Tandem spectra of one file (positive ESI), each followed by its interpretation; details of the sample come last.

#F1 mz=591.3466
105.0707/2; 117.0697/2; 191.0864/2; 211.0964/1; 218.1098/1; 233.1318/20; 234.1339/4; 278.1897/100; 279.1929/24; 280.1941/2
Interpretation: Candidate ion formulas, none certain: C28H51N2O11+ 0.15. Retention 275 s.

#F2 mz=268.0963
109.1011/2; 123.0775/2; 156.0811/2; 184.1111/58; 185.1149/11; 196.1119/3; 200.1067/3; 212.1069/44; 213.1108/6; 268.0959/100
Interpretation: Composition C16H14NO3+; not identified further. This scan alone may not settle the call. Retention 311 s.

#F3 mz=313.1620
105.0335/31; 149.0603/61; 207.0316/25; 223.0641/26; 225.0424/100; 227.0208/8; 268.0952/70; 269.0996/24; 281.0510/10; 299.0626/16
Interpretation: Likely siloxane background ion. Retention 365 s.

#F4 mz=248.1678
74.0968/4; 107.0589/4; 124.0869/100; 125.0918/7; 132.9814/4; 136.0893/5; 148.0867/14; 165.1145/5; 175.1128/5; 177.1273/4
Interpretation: Unknown. Retention 730 s.

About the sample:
Mass spectrometer: maXis
Preparation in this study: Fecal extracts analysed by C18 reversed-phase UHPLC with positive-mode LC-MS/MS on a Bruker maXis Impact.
Material: standard mix
Method: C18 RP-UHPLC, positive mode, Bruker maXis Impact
Run type: standard
Project: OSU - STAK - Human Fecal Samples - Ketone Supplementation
